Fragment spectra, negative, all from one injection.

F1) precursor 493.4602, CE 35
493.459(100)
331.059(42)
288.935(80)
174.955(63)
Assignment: Best ion formula, uncertain: C32H61O3-. A better scan would help confirm this. Some main peaks are unassigned, so the spectrum may be mixed. The spectrum may be mixed. Eluted at 391 s.

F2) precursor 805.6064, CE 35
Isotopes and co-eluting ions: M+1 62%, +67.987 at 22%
759.603(100) C44H79N4O6- (loss of CH2O2)
627.517(78)
609.502(4)
564.469(9) C33H62N3O4-
534.460(20) C32H60N3O3-
516.450(19) C32H58N3O2-
186.123(4)
168.113(4)
130.087(5) C6H12NO2-
102.956(5)
Assignment: Best ion formula, uncertain: C45H81N4O8-. Eluted at 392 s.

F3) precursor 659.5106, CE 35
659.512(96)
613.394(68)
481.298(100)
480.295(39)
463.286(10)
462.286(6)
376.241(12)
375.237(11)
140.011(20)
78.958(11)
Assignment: Best ion formula, uncertain: C36H72N2O6P-. Some main peaks are unassigned, so the spectrum may be mixed. The spectrum may be mixed. Eluted at 393 s.

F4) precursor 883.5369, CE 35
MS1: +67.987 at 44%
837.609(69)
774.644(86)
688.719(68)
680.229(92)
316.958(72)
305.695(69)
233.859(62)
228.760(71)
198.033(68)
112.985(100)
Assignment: Best ion formula, uncertain: C47H80O13P-. A better scan would help confirm this. Some main peaks are unassigned, so the spectrum may be mixed. Eluted at 394 s.

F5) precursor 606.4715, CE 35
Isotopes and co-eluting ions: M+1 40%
606.472(32) C34H65NNaO6- (precursor)
560.668(7)
560.467(100) C33H63NNaO4- (loss of CH2O2)
557.263(6)
481.403(17)
469.402(13)
158.975(10)
154.839(6)
115.920(9)
100.933(12)
Assignment: Best ion formula, uncertain: C34H65NNaO6-. Another ion of the same compound would help confirm this. Eluted at 394 s.

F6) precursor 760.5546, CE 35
714.549(100) C40H76NO9- (loss of CH2O2)
610.902(48)
282.000(35)
207.028(32) C10H7O5-
131.014(32)
117.975(28)
112.984(24)
92.988(22)
Assignment: Composition C41H78NO11-; not identified further. Likely class: Sphingolipids. A better scan would help confirm this. Eluted at 395 s.

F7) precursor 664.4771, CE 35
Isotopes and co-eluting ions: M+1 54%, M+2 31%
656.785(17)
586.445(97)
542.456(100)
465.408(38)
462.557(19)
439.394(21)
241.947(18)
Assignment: Ranked ion formulas (unconfirmed): C38H66NO8-, score 0.69. If right, neutral C38H67NO8, [M-H]-. Assuming C38H66NO8-: peaks explained: 586.445 C36H60NO5-, 542.456 C35H60NO3-, 465.408 C33H53O-, 439.394 C31H51O-. Eluted at 396 s.

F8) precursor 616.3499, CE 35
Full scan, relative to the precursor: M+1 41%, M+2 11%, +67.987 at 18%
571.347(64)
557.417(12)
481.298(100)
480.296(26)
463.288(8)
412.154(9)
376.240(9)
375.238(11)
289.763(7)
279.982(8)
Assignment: Ranked ion formulas (unconfirmed): C34H50NO9-, score 0.22. Eluted at 396 s.

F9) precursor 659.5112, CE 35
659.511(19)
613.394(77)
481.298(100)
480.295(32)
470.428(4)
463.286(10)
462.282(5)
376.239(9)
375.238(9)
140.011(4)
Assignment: Best ion formula, uncertain: C36H72N2O6P-. Some main peaks are unassigned, so the spectrum may be mixed. The spectrum may be mixed. Eluted at 397 s.

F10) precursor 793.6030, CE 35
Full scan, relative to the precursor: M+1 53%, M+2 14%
747.674(4)
747.597(100) C41H84N2O7P- (loss of CH2O2)
538.455(11) C29H65NO5P-
508.446(29) C28H63NO4P-
490.435(36) C28H61NO3P-
425.273(6)
186.124(5)
168.113(6)
130.086(7) C6H12NO2-
Assignment: Best ion formula, uncertain: C42H86N2O9P-. A better scan would help confirm this. Eluted at 397 s.

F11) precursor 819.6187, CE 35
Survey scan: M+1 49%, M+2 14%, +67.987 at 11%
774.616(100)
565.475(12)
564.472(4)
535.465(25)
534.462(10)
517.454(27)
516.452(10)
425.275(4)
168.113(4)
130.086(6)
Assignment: Best ion formula, uncertain: C49H85O9-. What was isolated is the M+2 isotope of that ion. Eluted at 398 s.

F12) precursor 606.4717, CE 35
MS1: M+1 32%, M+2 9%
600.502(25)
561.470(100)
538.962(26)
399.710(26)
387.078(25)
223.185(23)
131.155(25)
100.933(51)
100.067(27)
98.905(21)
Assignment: Composition C36H64NO6-; not identified further. A better scan would help confirm this. Some main peaks are unassigned, so the spectrum may be mixed. Eluted at 398 s.

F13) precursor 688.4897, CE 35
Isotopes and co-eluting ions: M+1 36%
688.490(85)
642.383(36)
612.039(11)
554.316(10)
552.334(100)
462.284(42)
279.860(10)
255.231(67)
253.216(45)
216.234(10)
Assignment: Composition C37H71NO8P-; not identified further. Eluted at 398 s.

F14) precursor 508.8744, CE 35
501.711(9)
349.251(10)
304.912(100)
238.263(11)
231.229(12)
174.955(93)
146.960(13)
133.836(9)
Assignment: Likely inorganic or metal-containing ion. The spectrum may be mixed. Eluted at 398 s.

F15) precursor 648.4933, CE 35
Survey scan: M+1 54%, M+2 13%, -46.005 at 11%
648.492(14) C36H71ClNO6- (precursor)
612.391(12)
602.488(100) C35H69ClNO4- (loss of CH2O2)
560.467(8)
481.404(10)
480.296(17)
469.441(6) C33H57O- (loss of C3H14ClNO5)
469.405(6)
242.244(7)
158.832(6)
Assignment: Best ion formula, uncertain: C36H71ClNO6-. Another ion of the same compound would help confirm this. Eluted at 399 s.

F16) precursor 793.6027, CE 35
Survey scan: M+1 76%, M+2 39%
747.596(100) C41H84N2O7P- (loss of CH2O2)
508.445(22) C28H63NO4P-
490.434(23)
484.995(20)
297.019(19)
230.064(16)
224.199(14)
198.067(15)
179.068(14) C5H11N2O5-
174.109(17)
Assignment: Best ion formula, uncertain: C42H86N2O9P-. A better scan would help confirm this. Eluted at 400 s.

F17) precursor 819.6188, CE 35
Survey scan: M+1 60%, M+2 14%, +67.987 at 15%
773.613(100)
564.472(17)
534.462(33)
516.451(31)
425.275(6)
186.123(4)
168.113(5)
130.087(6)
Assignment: Best ion formula, uncertain: C49H85O9-. What was isolated is the M+2 isotope of that ion. Eluted at 401 s.

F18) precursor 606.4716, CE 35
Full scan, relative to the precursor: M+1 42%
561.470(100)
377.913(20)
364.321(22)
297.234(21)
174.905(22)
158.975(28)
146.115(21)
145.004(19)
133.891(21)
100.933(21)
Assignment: Composition C36H64NO6-; not identified further. A better scan would help confirm this. Some main peaks are unassigned, so the spectrum may be mixed. Eluted at 401 s.

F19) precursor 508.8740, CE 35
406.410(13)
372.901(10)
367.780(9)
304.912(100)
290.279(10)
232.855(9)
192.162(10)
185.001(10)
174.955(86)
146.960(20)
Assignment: Likely inorganic or metal-containing ion. The spectrum may be mixed. Eluted at 402 s.

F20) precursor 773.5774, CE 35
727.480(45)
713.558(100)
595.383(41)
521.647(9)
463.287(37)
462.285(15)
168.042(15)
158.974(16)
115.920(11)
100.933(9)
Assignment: Lipid SM 36:2;O2 (C41H81N2O6P, [M+HCOO]-); chains and positions are not fixed. The spectrum may be mixed. Eluted at 402 s.

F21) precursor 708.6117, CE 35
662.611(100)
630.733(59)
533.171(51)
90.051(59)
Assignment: A weak lead: Cer 42:2;O3, C42H81NO4, [M+HCOO]-. Some main peaks are unassigned, so the spectrum may be mixed. Eluted at 402 s.

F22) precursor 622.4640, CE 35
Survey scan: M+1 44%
580.265(15)
576.465(33)
511.608(16)
327.276(14)
246.032(13)
208.767(14)
112.985(100) C2H2NaO4-
101.001(14)
Assignment: Best ion formula, uncertain: C34H65NNaO7-. Another ion of the same compound would help confirm this. Eluted at 403 s.

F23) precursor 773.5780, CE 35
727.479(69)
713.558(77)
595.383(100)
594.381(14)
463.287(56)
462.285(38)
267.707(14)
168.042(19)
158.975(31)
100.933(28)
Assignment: Composition C42H82N2O8P-; not identified further. Some main peaks are unassigned, so the spectrum may be mixed. The spectrum may be mixed. Eluted at 405 s.

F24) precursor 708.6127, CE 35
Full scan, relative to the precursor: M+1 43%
662.611(100) C42H80NO4- (loss of CH2O2)
494.364(22)
361.831(19)
316.859(17)
306.247(19)
196.041(17)
174.956(22)
86.021(18)
Assignment: A weak lead: Cer 42:2;O3, C42H81NO4, [M+HCOO]-. Eluted at 406 s.

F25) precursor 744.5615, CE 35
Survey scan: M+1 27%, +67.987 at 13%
698.555(100) C40H76NO8- (loss of CH2O2)
694.269(9)
652.097(10)
566.349(10)
562.032(10)
541.152(9)
536.501(18) C34H66NO3-
385.127(10)
364.752(9)
255.230(10) C16H31O2-
Assignment: Composition C41H78NO10-; not identified further. Likely class: Sphingolipids. A better scan would help confirm this. Eluted at 406 s.

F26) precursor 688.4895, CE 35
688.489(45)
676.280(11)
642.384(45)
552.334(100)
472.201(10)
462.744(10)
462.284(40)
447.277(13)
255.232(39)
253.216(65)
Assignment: Composition C37H71NO8P-; not identified further. Some main peaks are unassigned, so the spectrum may be mixed. The spectrum may be mixed. Eluted at 407 s.

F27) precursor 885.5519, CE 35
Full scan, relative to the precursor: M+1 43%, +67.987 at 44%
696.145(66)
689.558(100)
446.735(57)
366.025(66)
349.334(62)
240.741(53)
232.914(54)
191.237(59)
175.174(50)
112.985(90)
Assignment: Best ion formula, uncertain: C47H82O13P-. A better scan would help confirm this. Some main peaks are unassigned, so the spectrum may be mixed. Eluted at 409 s.

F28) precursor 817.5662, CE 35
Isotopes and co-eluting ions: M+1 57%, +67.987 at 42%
689.556(59)
537.212(42)
441.384(34)
418.405(33)
399.953(35)
303.188(31)
173.881(26)
123.005(20)
112.985(100) C2H2NaO4-
107.855(16)
Assignment: Best ion formula, uncertain: C41H83N2NaO10P-. Another ion of the same compound would help confirm this. Eluted at 410 s.

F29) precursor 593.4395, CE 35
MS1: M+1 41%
593.440(44) C35H61O7- (precursor)
504.343(23)
323.148(100) C17H23O6-
302.736(13)
291.122(30) C16H19O5-
266.078(26)
247.132(30) C15H19O3-
223.133(72) C13H19O3-
219.138(21) C14H19O2-
195.138(12) C12H19O2-
Assignment: Likely formula C35H62O7 ([M-H]-, ion C35H61O7-). Eluted at 411 s.

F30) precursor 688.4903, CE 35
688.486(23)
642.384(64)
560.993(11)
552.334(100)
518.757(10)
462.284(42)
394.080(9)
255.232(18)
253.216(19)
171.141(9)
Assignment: Composition C37H71NO8P-; not identified further. A better scan would help confirm this. Some main peaks are unassigned, so the spectrum may be mixed. The spectrum may be mixed. Eluted at 411 s.

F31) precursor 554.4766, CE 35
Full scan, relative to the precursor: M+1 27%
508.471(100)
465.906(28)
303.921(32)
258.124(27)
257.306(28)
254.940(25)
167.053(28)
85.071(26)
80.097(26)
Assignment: Best ion formula, uncertain: C33H64NO5-. Some main peaks are unassigned, so the spectrum may be mixed. Eluted at 411 s.

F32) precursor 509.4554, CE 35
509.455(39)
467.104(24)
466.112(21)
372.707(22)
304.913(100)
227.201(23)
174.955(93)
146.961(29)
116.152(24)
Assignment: Composition C32H61O4-; not identified further. A better scan would help confirm this. Some main peaks are unassigned, so the spectrum may be mixed. The spectrum may be mixed. Eluted at 411 s.

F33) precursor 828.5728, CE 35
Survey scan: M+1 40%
777.625(33)
768.550(100) C43H79NO8P- (loss of C2H4O2)
405.399(33)
371.864(31)
341.409(32)
340.744(34)
286.002(37)
281.248(51) C18H33O2-
276.006(32) C12H7NO5P-
188.944(36) CH2O9P-
Assignment: A weak lead: PE 38:3, C43H80NO8P, [M+CH3COO]-. Eluted at 412 s.

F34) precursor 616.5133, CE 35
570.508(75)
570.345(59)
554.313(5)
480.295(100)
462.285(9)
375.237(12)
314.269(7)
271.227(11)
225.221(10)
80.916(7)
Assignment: Composition C35H70NO7-; not identified further. Some main peaks are unassigned, so the spectrum may be mixed. The spectrum may be mixed. Eluted at 412 s.

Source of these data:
Source: Homo sapiens
Mass spectrometer: Obitrap ID-X Tribrid
Time: 834 days post-mortem
Decomposition stage: Skeletonised
Clinical group: deceased body donor
Material: tibial bone
Method: HILIC, negative ESI, metabolomics
Title: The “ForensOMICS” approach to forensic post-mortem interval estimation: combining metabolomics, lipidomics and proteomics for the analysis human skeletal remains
